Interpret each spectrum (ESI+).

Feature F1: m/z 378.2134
(70.0655,5) C4H8N+
(72.0445,5) C3H6NO+
(72.0809,2)
(84.0809,1)
(86.0966,4)
(112.0866,1)
(114.0912,100) C6H12NO+
(116.0707,2)
(120.0810,2)
(127.0325,2)
(250.1181,1)
(333.1549,14) C16H21N4O4+ (loss of C2H7N)
(378.2148,52) C18H28N5O4+ (precursor)
Annotation: Best ion formula, uncertain: C18H28N5O4+. RT 1.8 min.

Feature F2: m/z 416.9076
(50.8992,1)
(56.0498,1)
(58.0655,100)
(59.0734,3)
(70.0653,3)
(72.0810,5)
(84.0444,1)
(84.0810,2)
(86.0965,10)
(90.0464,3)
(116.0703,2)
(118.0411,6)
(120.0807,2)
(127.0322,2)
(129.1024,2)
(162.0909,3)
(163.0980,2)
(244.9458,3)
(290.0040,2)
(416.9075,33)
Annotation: Fragments with one fitting formula: 86.0965 C5H12N+, 58.0655 C3H8N+. No confident formula. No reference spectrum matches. RT 1.8 min.

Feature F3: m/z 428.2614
(70.0653,47) C4H8N+
(72.0809,53) C4H10N+
(84.0445,5) C4H6NO+
(84.0808,12) C5H10N+
(86.0964,10) C5H12N+
(110.0710,4) C5H8N3+
(112.0870,19) C5H10N3+
(115.0866,14) C5H11N2O+
(116.0705,34) C5H10NO2+
(127.0325,8)
(129.1018,9) C6H13N2O+
(140.0822,4) C6H10N3O+
(157.0968,10) C7H13N2O2+
(158.0921,4) C6H12N3O2+
(172.1076,13) C7H14N3O2+
(173.0917,5) C7H13N2O3+
(175.1191,11) C6H15N4O2+
(197.1021,8)
(202.0649,5)
(213.1227,4) C10H17N2O3+
(215.1141,4) C8H15N4O3+
(255.1464,7) C13H21NO4+•
(285.2030,4) C12H25N6O2+
(296.1708,10) C13H22N5O3+
(313.1974,17) C13H25N6O3+
(331.2087,19) C13H27N6O4+ (loss of C5H7NO)
(410.1642,40)
(428.2617,100) C18H34N7O5+ (precursor)
Annotation: C18H34N7O5+; most likely C18H33N7O5 as [M+H]+. No structure assigned. RT 1.8 min.
Ranked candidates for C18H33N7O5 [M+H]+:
  CC(C)C(N)C(=O)NCC(=O)NC(CCCNC(=N)N)C(=O)N1CCCC1C(=O)O (in silico) (0.10)
  other (0.90)

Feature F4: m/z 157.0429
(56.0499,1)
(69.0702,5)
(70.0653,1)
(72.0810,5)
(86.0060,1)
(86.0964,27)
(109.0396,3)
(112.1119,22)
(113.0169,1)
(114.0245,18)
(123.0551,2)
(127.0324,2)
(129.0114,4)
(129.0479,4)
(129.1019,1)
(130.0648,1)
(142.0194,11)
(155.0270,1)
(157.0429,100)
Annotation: Best ion formula, uncertain: C6H9N2OS+. RT 1.8 min.

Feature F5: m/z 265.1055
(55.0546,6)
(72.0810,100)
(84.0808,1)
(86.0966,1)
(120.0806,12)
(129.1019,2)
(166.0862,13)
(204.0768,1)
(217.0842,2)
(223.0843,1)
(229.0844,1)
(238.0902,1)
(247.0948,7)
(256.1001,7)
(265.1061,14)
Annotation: Fragments with one fitting formula: 120.0806 C8H10N+, 72.0810 C4H10N+, 55.0546 C4H7+. Ranked ion formulas (unconfirmed): C13H14N4NaO+, score 0.11. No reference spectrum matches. RT 1.8 min.

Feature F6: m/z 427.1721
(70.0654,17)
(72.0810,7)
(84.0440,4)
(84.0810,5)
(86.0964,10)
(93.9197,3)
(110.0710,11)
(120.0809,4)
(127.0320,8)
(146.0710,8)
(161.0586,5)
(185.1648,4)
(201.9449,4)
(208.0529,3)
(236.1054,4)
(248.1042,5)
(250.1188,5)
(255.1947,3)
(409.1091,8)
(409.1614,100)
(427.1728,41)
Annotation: Precursor loses H2O to 409.1614. Fragments with one fitting formula: 146.0710 C8H8N3+, 110.0710 C5H8N3+, 86.0964 C5H12N+, 72.0810 C4H10N+, 70.0654 C4H8N+. Often a marker: 70.0654 (proline immonium); isomers are possible. Ranked ion formulas (unconfirmed): C20H23N6O5+, score 0.38. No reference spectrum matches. RT 1.8 min.

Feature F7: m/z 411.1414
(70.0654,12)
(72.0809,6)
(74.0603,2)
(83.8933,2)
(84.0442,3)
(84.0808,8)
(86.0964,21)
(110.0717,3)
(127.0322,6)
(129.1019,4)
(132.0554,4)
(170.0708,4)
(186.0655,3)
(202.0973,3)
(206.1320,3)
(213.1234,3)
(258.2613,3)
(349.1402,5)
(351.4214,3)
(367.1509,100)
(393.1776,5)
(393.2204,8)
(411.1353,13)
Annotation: Precursor loses CO2 to 367.1509. Fragments with one fitting formula: 86.0964 C5H12N+, 84.0808 C5H10N+, 72.0809 C4H10N+, 70.0654 C4H8N+. Often a marker: 86.0964 (leucine or isoleucine immonium); isomers are possible. No confident formula. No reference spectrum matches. RT 1.9 min.

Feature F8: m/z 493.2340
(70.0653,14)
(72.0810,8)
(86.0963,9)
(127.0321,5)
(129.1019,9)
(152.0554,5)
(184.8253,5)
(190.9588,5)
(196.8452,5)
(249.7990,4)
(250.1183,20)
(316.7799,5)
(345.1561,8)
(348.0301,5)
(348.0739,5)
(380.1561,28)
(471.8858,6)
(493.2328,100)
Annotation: Fragments with one fitting formula: 129.1019 C6H13N2O+, 86.0963 C5H12N+, 72.0810 C4H10N+, 70.0653 C4H8N+. Often a marker: 86.0963 (leucine or isoleucine immonium), 70.0653 (proline immonium); isomers are possible. No confident formula. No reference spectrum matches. RT 1.9 min.

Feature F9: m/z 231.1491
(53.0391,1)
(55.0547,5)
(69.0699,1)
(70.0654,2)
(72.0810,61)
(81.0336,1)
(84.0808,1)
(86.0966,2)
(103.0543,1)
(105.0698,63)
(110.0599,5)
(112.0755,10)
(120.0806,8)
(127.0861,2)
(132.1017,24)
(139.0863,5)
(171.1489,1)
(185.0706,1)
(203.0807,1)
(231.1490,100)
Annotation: Fragments with one fitting formula: 139.0863 C7H11N2O+, 120.0806 C8H10N+, 112.0755 C6H10NO+, 110.0599 C6H8NO+, 105.0698 C8H9+, 72.0810 C4H10N+, 55.0547 C4H7+. No confident formula. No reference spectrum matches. RT 1.9 min.

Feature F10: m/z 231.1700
(55.0547,5) C4H7+
(70.0653,2)
(72.0810,95) C4H10N+
(81.0336,2)
(86.0962,3)
(103.0540,1)
(105.0697,100) C8H9+
(110.0599,9) C6H8NO+
(112.0755,15) C6H10NO+
(120.0806,13) C8H10N+
(127.0865,5) C6H11N2O+
(132.1017,40) C6H14NO2+ (loss of C5H9NO)
(139.0863,8)
(143.0855,2)
(171.1495,2)
(185.0694,3)
(203.0809,1)
Annotation: C11H23N2O3+; most likely C11H22N2O3 as [M+H]+. No structure assigned. A better scan would help confirm this. RT 1.9 min.

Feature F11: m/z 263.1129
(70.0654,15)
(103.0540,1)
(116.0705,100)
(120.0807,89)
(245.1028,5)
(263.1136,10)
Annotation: Ranked ion formulas (unconfirmed): C12H15N4O3+, score 0.64. The first would be C12H14N4O3 as [M+H]+. Under C12H15N4O3+: peaks explained: 245.1028 C12H13N4O2+, 120.0807 C8H10N+, 116.0705 C5H10NO2+, 70.0654 C4H8N+. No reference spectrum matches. RT 1.9 min.

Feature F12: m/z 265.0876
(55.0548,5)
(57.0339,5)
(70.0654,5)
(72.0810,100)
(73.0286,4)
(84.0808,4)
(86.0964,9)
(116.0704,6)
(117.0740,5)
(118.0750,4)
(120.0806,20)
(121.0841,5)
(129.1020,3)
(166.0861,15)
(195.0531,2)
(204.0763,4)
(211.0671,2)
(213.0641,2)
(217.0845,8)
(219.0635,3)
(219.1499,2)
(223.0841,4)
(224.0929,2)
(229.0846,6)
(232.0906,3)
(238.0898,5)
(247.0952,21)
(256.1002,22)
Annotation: Fragments with one fitting formula: 57.0339 C3H5O+. No confident formula. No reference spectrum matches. RT 2.0 min.

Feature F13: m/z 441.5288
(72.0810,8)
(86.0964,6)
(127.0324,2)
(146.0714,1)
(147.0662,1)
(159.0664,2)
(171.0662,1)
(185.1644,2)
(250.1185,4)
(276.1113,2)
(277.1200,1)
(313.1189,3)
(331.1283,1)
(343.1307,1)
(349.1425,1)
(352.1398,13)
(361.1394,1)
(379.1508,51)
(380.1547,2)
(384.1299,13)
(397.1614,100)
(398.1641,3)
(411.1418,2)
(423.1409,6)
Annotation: Fragments with one fitting formula: 86.0964 C5H12N+, 72.0810 C4H10N+. No confident formula. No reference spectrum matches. RT 2.0 min.

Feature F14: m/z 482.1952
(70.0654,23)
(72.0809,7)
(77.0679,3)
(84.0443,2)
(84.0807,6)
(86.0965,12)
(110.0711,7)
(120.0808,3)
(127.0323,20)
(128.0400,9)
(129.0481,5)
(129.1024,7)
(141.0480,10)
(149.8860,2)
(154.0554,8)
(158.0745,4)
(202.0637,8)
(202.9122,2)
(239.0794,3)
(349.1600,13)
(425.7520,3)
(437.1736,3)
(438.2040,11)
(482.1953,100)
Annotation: Precursor loses CH3NO to 437.1736. Fragments with one fitting formula: 129.1024 C6H13N2O+, 120.0808 C8H10N+, 110.0711 C5H8N3+, 86.0965 C5H12N+, 84.0807 C5H10N+, 84.0443 C4H6NO+, 72.0809 C4H10N+, 70.0654 C4H8N+. Often a marker: 110.0711 (histidine immonium), 86.0965 (leucine or isoleucine immonium), 84.0807 (lysine or pipecolate immonium); isomers are possible. Ranked ion formulas (unconfirmed): C22H32N3O7S+, score 0.40. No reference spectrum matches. RT 2.0 min.

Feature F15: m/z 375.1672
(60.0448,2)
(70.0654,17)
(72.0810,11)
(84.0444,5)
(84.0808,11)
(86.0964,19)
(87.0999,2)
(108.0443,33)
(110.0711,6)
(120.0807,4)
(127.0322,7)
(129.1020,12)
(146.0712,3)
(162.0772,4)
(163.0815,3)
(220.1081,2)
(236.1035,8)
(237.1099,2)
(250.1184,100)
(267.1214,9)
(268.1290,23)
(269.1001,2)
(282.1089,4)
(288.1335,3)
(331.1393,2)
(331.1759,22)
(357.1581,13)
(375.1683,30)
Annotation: Fragments with one fitting formula: 129.1020 C6H13N2O+, 110.0711 C5H8N3+, 108.0443 C6H6NO+, 86.0964 C5H12N+, 84.0808 C5H10N+, 72.0810 C4H10N+, 70.0654 C4H8N+. Often a marker: 86.0964 (leucine or isoleucine immonium), 70.0654 (proline immonium); isomers are possible. No confident formula. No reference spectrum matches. RT 2.0 min.

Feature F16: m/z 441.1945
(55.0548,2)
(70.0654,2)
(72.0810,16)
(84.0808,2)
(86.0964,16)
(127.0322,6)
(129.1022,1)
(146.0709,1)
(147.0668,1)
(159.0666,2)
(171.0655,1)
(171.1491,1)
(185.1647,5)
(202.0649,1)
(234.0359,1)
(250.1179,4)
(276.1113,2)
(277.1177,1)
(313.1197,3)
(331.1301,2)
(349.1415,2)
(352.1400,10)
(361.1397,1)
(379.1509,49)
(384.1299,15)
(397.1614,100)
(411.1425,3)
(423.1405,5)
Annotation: Fragments with one fitting formula: 86.0964 C5H12N+, 72.0810 C4H10N+. Often a marker: 86.0964 (leucine or isoleucine immonium); isomers are possible. No confident formula. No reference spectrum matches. RT 2.0 min.

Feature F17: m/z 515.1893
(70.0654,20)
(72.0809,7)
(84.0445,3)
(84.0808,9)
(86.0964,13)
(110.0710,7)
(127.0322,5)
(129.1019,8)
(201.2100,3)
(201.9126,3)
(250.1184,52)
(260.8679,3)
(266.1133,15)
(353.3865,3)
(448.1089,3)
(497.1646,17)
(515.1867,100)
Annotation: Fragments with one fitting formula: 129.1019 C6H13N2O+, 110.0710 C5H8N3+, 86.0964 C5H12N+, 84.0808 C5H10N+, 84.0445 C4H6NO+, 72.0809 C4H10N+, 70.0654 C4H8N+. Often a marker: 86.0964 (leucine or isoleucine immonium), 84.0808 (lysine or pipecolate immonium), 70.0654 (proline immonium); isomers are possible. No confident formula. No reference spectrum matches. RT 2.0 min.

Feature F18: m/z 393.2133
(56.0499,1)
(60.0448,1)
(69.0702,3)
(70.0654,16) C4H8N+
(72.0810,13) C4H10N+
(84.0447,4)
(84.0808,10) C5H10N+
(86.0965,87) C5H12N+
(88.0395,1)
(110.0710,3)
(112.0866,2)
(116.0705,4) C5H10NO2+
(120.0807,100) C8H10N+
(127.0321,5)
(129.1021,11) C6H13N2O+
(130.0862,3)
(133.0605,3)
(147.1125,4) C6H15N2O2+
(171.1126,3)
(185.1647,2)
(219.1488,2)
(233.1647,67) C14H21N2O+
(246.1454,2)
(250.1186,7) C12H16N3O3+
(256.1302,1)
(261.1593,12) C15H21N2O2+
(268.1295,5) C12H18N3O4+
(393.2164,3) C19H29N4O5+ (precursor)
Annotation: [M+H]+ of C19H28N4O5; a weak lead is Leu-Phe-Asn, CC(C)CC(N)C(=O)NC(Cc1ccccc1)C(=O)NC(CC(N)=O)C(=O)O or something close to it. Class: Polypeptides. RT 2.0 min.
Ranked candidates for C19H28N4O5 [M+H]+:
  Leu-Phe-Asn, CC(C)CC(N)C(=O)NC(Cc1ccccc1)C(=O)NC(CC(N)=O)C(=O)O (0.07)
  Ile-Phe-Asn, CCC(C)C(N)C(=O)NC(Cc1ccccc1)C(=O)NC(CC(N)=O)C(=O)O (0.04)
  other (0.89)

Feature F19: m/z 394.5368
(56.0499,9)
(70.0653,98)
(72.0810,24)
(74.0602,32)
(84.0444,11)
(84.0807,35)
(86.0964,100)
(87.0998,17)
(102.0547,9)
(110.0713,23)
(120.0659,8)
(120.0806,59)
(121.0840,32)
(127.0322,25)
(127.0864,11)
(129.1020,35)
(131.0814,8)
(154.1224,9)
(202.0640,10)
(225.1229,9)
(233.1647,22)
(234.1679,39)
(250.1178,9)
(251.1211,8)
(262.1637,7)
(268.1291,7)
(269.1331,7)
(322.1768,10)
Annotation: Fragments with one fitting formula: 154.1224 C9H16NO+, 129.1020 C6H13N2O+, 127.0864 C6H11N2O+, 120.0806 C8H10N+, 110.0713 C5H8N3+, 102.0547 C4H8NO2+, 86.0964 C5H12N+, 84.0807 C5H10N+, 84.0444 C4H6NO+, 74.0602 C3H8NO+, 72.0810 C4H10N+, 70.0653 C4H8N+, 56.0499 C3H6N+. Often a marker: 120.0806 (phenylalanine immonium), 110.0713 (histidine immonium), 86.0964 (leucine or isoleucine immonium); isomers are possible. No confident formula. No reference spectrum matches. RT 2.1 min.

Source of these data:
Source given for the study: environmental samples
Mass spectrometer: Q Exactive
Study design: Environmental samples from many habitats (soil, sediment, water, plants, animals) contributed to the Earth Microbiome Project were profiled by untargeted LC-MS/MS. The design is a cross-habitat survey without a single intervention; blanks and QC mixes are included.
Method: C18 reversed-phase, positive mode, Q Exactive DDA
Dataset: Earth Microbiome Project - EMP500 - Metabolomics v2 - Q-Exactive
